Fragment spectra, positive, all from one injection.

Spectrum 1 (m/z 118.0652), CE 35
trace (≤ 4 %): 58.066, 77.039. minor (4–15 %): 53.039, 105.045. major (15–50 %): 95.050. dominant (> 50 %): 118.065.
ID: Ion formula probably C8H8N+. Elutes at 1.6 min.

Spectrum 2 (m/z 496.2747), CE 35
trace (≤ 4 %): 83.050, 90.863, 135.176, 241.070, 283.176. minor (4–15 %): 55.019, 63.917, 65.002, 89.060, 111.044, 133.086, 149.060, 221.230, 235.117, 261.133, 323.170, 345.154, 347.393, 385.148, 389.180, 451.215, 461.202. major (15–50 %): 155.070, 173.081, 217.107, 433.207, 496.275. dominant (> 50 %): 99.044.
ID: Ion formula probably C22H42NO11+. Elutes at 1.4 min.
Annotated peaks: 496.275 = precursor | 433.207 = C20H33O10+ (loss of C2H9NO) | 323.170 = C14H27O8+ | 235.117 = C10H19O6+ | 217.107 = C10H17O5+ | 173.081 = C8H13O4+ | 155.070 = C8H11O3+ | 149.060 = C9H9O2+ | 133.086 = C6H13O3+ | 111.044 = C6H7O2+ | 99.044 = C5H7O2+ | 89.060 = C4H9O2+ | 65.002 = C4HO+ | 55.019 = C3H3O+

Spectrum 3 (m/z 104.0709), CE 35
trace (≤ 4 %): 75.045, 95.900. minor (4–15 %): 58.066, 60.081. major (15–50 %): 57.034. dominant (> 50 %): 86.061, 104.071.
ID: Likely 3-aminoisobutanoic acid, CC(CN)C(=O)O (C4H9NO2, [M+H]+). Elutes at 1.7 min.
Annotated peaks: 104.071 = precursor | 86.061 = C4H8NO+ (loss of H2O) | 75.045 = C3H7O2+ (loss of CH3N) | 60.081 = C3H10N+ (loss of CO2) | 58.066 = C3H8N+ (loss of CH2O2) | 57.034 = C3H5O+ (loss of CH5NO)
Candidates for C4H9NO2 [M+H]+, with the chance of each: 0.80 3-aminoisobutanoic acid, CC(CN)C(=O)O | 0.20 not listed

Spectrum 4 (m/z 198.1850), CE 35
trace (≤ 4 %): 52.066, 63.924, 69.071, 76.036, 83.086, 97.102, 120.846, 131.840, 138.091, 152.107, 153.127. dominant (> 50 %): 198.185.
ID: Composition C12H24NO+; not identified further. Elutes at 1.4 min.

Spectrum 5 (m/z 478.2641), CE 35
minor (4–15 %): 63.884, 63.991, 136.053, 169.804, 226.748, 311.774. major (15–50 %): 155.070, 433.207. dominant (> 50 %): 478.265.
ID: Ranked ion formulas (unconfirmed): C22H40NO10+ 0.72. Assuming C22H40NO10+: assigned ions: 433.207 C20H33O10+, 155.070 C8H11O3+. Elutes at 1.4 min.

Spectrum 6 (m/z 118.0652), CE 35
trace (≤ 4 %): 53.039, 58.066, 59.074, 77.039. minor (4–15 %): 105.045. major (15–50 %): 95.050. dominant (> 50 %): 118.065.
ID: Ion formula probably C8H8N+. Elutes at 1.4 min.

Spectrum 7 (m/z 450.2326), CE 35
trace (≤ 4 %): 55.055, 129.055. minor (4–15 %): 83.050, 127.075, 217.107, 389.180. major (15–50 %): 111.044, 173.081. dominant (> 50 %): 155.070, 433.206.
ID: Composition C20H36NO10+; not identified further. Class: Carboxylic acids and derivatives. Elutes at 1.6 min.
Annotated peaks: 217.107 = C10H17O5+ | 173.081 = C8H13O4+ | 155.070 = C8H11O3+ | 127.075 = C7H11O2+ | 111.044 = C6H7O2+ | 83.050 = C5H7O+

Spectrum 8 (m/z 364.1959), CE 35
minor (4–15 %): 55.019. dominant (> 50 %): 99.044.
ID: Likely C=CC(=O)OCCOCCOCCOCCOCCOC(=O)C=C (C16H26O8, [M+NH4]+). Elutes at 1.3 min.
Annotated peaks: 99.044 = C5H7O2+ | 55.019 = C3H3O+
Candidates for C16H26O8 [M+NH4]+, with the chance of each: 0.74 C=CC(=O)OCCOCCOCCOCCOCCOC(=O)C=C | 0.26 not listed

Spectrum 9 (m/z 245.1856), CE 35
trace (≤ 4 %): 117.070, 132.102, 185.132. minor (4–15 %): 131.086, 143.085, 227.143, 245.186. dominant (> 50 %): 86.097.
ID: Tentatively H-Leu-Ile-OH, CCC(C)C(NC(=O)C(N)CC(C)C)C(=O)O or a related isomer (C12H24N2O3, [M+H]+). Elutes at 1.7 min.
Annotated peaks: 245.186 = precursor | 131.086 = C10H11+ | 86.097 = C5H12N+
Candidates for C12H24N2O3 [M+H]+, with the chance of each: 0.06 Isoleucylisoleucine, CCC(C)C(N)C(=O)NC(C(=O)O)C(C)CC | 0.05 Leucylleucine, CC(C)CC(N)C(=O)NC(CC(C)C)C(=O)O | 0.05 H-Leu-Ile-OH, CCC(C)C(NC(=O)C(N)CC(C)C)C(=O)O | 0.04 H-Ile-Leu-OH, CCC(C)C(N)C(=O)NC(CC(C)C)C(=O)O | 0.80 not listed

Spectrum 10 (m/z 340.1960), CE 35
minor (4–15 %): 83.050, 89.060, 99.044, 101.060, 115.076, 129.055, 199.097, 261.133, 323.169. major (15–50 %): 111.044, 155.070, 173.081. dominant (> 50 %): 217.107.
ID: Ion C14H30NO8+, likely [M+NH4]+ of C14H26O8; structure open. Much of the strong signal is not assigned to this ion. Elutes at 1.5 min.

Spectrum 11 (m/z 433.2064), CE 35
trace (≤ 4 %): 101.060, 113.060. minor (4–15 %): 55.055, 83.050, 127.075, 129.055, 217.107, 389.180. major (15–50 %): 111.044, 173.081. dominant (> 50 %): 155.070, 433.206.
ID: [M+H]+ of C20H32O10; best candidate, uncertain: 1,4,7,14,17,20-hexaoxacyclohexacosane-8,13,21,26-tetrone, O=C1CCCCC(=O)OCCOCCOC(=O)CCCCC(=O)OCCOCCO1. Elutes at 1.3 min.
Annotated peaks: 433.206 = precursor | 389.180 = C18H29O9+ (loss of C2H4O) | 217.107 = C10H17O5+ | 173.081 = C8H13O4+ | 155.070 = C8H11O3+ | 129.055 = C6H9O3+ | 127.075 = C7H11O2+ | 111.044 = C6H7O2+ | 83.050 = C5H7O+ | 55.055 = C4H7+
Candidates for C20H32O10 [M+H]+, with the chance of each: 0.66 1,4,7,14,17,20-hexaoxacyclohexacosane-8,13,21,26-tetrone, O=C1CCCCC(=O)OCCOCCOC(=O)CCCCC(=O)OCCOCCO1 | 0.34 not listed

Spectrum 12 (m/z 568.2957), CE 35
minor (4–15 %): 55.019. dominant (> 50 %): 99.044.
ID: Ion C25H46NO13+, likely [M+NH4]+ of C25H42O13; structure open. Elutes at 1.8 min.
Annotated peaks: 99.044 = C5H7O2+ | 55.019 = C3H3O+

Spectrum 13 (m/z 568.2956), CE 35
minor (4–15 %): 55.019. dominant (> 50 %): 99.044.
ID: Ion C25H46NO13+, likely [M+NH4]+ of C25H42O13; structure open. Elutes at 1.6 min.
Annotated peaks: 99.044 = C5H7O2+ | 55.019 = C3H3O+

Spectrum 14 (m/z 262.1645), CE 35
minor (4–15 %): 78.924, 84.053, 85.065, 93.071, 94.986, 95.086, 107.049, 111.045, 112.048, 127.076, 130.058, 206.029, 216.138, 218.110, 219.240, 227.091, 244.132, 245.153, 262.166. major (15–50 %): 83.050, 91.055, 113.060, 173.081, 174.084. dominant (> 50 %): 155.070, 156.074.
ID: Composition C12H24NO5+; not identified further. Another ion of the same compound would help confirm this. Much of the strong signal is not assigned to this ion. Elutes at 1.6 min.

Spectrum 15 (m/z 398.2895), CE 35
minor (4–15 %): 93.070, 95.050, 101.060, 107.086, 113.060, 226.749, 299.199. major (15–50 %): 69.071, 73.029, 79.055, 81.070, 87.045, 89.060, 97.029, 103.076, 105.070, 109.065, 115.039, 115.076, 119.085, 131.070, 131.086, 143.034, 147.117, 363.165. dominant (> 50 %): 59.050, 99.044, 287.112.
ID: Ion C22H40NO5+, likely [M+NH4]+ of C22H36O5; structure open. Elutes at 1.7 min.
Annotated peaks: 147.117 = C11H15+ | 143.034 = C6H7O4+ | 131.086 = C10H11+ | 131.070 = C6H11O3+ | 119.085 = C9H11+ | 115.076 = C6H11O2+ | 115.039 = C5H7O3+ | 113.060 = C6H9O2+ | 109.065 = C7H9O+ | 107.086 = C8H11+ | 105.070 = C8H9+ | 103.076 = C5H11O2+ | 101.060 = C5H9O2+ | 99.044 = C5H7O2+ | 97.029 = C5H5O2+ | 95.050 = C6H7O+ | 93.070 = C7H9+ | 87.045 = C4H7O2+ | 81.070 = C6H9+ | 79.055 = C6H7+ | 73.029 = C3H5O2+ | 69.071 = C5H9+ | 59.050 = C3H7O+

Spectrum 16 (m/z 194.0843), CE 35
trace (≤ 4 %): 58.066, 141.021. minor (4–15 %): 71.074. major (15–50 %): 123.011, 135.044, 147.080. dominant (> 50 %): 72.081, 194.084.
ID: Ion formula probably C7H16NO3S+. Elutes at 1.5 min.
Annotated peaks: 194.084 = precursor | 123.011 = C3H7O3S+ (loss of C4H9N) | 72.081 = C4H10N+ | 58.066 = C3H8N+

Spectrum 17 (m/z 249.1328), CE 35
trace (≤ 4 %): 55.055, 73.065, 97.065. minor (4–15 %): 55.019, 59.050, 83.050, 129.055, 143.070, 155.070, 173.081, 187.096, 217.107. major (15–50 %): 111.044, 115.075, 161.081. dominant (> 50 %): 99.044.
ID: Ion C11H21O6+, likely [M+H]+ of C11H20O6; structure open. Elutes at 1.5 min.
Annotated peaks: 217.107 = C10H17O5+ (loss of CH4O) | 187.096 = C9H15O4+ (loss of C2H6O2) | 173.081 = C8H13O4+ (loss of C3H8O2) | 161.081 = C7H13O4+ (loss of C4H8O2) | 155.070 = C8H11O3+ (loss of C3H10O3) | 143.070 = C7H11O3+ | 129.055 = C6H9O3+ | 115.075 = C6H11O2+ | 111.044 = C6H7O2+ | 99.044 = C5H7O2+ | 83.050 = C5H7O+ | 59.050 = C3H7O+ | 55.019 = C3H3O+
Candidates for C11H20O6 [M+H]+, with the chance of each: 0.49 2-[2-[2-(2-hydroxyethoxy)ethoxy]ethoxy]ethyl prop-2-enoate, C=CC(=O)OCCOCCOCCOCCO | 0.07 C=CC(=O)OCCOC(C)C(CO)(CO)CO | 0.44 not listed

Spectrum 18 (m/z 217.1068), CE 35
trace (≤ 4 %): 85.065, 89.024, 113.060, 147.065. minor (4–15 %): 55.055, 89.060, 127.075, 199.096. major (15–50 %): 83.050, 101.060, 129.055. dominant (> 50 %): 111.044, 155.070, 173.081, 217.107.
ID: [M+H]+ of C10H16O5; best candidate, uncertain: Lactone G (AA-DEG), O=C1CCCCC(=O)OCCOCCO1. Elutes at 1.5 min.
Annotated peaks: 217.107 = precursor | 199.096 = C10H15O4+ (loss of H2O) | 173.081 = C8H13O4+ (loss of C2H4O) | 155.070 = C8H11O3+ (loss of C2H6O2) | 129.055 = C6H9O3+ (loss of C4H8O2) | 127.075 = C7H11O2+ (loss of C3H6O3) | 111.044 = C6H7O2+ | 101.060 = C5H9O2+ | 89.060 = C4H9O2+ | 83.050 = C5H7O+ | 55.055 = C4H7+
Candidates for C10H16O5 [M+H]+, with the chance of each: 0.62 Lactone G (AA-DEG), O=C1CCCCC(=O)OCCOCCO1 | 0.38 not listed

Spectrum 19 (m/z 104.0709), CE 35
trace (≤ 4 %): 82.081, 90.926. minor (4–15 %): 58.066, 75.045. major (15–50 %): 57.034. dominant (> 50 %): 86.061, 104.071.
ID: Likely 3-aminoisobutanoic acid, CC(CN)C(=O)O (C4H9NO2, [M+H]+). Elutes at 1.5 min.
Annotated peaks: 104.071 = precursor | 86.061 = C4H8NO+ (loss of H2O) | 75.045 = C3H7O2+ (loss of CH3N) | 58.066 = C3H8N+ (loss of CH2O2) | 57.034 = C3H5O+ (loss of CH5NO)
Candidates for C4H9NO2 [M+H]+, with the chance of each: 0.80 3-aminoisobutanoic acid, CC(CN)C(=O)O | 0.20 not listed

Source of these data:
Instrument: Q Exactive
Setting: Puget Sound seawater, 8 m depth, summer
Latitude and longitude as deposited: 48.15 N, 123.01 W
Treatment: 13C7,15N-labelled homarine
Time: 96 hours
Material: marine particulate matter on filter
Dose: 90 nM
Method: HILIC positive mode DDA
Project: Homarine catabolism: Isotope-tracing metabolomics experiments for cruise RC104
